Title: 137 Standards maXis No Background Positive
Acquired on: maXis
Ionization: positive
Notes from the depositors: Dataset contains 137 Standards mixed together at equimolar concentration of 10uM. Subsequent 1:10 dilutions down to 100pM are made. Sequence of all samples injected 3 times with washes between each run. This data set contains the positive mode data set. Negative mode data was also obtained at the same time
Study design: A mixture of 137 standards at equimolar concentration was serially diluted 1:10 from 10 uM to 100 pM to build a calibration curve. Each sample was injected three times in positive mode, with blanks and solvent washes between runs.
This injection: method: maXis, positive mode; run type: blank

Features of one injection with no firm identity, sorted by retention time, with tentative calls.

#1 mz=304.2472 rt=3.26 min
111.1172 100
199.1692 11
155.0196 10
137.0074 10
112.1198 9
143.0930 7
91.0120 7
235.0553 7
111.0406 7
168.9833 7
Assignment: Tentative composition C16H34NO4+.
Peak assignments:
- 111.1172 C8H15+
- 199.1692 C12H23O2+
Chance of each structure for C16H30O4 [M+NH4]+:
- 2,2,4-Trimethyl-1,3-pentadienol diisobutyrate, CC(C)C(=O)OCC(C)(C)C(OC(=O)C(C)C)C(C)C, p=0.30
- 2,4,4-trimethylpentane-1,3-diyl bis(2-methylpropanoate), CC(C)C(=O)OCC(C)C(OC(=O)C(C)C)C(C)(C)C, p=0.07
- not listed, p=0.63

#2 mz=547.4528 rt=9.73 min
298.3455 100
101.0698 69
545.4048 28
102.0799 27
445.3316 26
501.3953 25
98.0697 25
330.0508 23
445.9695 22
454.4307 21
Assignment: Fragments with one fitting formula: 101.0698 C4H9N2O+.

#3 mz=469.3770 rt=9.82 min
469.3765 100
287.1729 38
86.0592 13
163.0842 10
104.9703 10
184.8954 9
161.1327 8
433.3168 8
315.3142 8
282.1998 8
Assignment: Fragments with one fitting formula: 161.1327 C12H17+, 86.0592 C4H8NO+.

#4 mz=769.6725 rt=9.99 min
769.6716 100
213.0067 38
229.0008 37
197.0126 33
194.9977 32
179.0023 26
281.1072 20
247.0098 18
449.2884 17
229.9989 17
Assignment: Not annotated.

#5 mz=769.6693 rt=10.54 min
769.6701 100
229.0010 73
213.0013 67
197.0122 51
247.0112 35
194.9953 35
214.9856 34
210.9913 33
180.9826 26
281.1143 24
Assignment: Unknown.

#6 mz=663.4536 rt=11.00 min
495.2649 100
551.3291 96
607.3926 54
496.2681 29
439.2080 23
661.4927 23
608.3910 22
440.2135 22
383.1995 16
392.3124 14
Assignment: Tentatively Tris(2,4-di-tert-butylphenyl)phosphate, CC(C)(C)c1ccc(OP(=O)(Oc2ccc(C(C)(C)C)cc2C(C)(C)C)Oc2ccc(C(C)(C)C)cc2C(C)(C)C)c(C(C)(C)C)c1 or a related isomer (C42H63O4P, [M+H]+).
Peak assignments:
- 495.2649 C30H40O4P+
- 551.3291 C34H48O4P+
- 607.3926 C38H56O4P+
Chance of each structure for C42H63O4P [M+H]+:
- Tris(2,4-di-tert-butylphenyl)phosphate, CC(C)(C)c1ccc(OP(=O)(Oc2ccc(C(C)(C)C)cc2C(C)(C)C)Oc2ccc(C(C)(C)C)cc2C(C)(C)C)c(C(C)(C)C)c1, p=0.47
- not listed, p=0.53

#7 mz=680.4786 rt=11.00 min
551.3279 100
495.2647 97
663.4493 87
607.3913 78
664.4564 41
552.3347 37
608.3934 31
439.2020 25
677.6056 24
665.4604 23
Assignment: Likely Tris(2,4-di-tert-butylphenyl)phosphate, CC(C)(C)c1ccc(OP(=O)(Oc2ccc(C(C)(C)C)cc2C(C)(C)C)Oc2ccc(C(C)(C)C)cc2C(C)(C)C)c(C(C)(C)C)c1 (C42H63O4P, [M+NH4]+).
Peak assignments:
- 439.2020 C26H32O4P+
- 495.2647 C30H40O4P+
- 551.3279 C34H48O4P+
- 552.3347 C34H49O4P+•
- 607.3913 C38H56O4P+
- 663.4493 C42H64O4P+
- 664.4564 C42H65O4P+•
Chance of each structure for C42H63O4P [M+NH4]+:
- Tris(2,4-di-tert-butylphenyl)phosphate, CC(C)(C)c1ccc(OP(=O)(Oc2ccc(C(C)(C)C)cc2C(C)(C)C)Oc2ccc(C(C)(C)C)cc2C(C)(C)C)c(C(C)(C)C)c1, p=0.78
- not listed, p=0.22
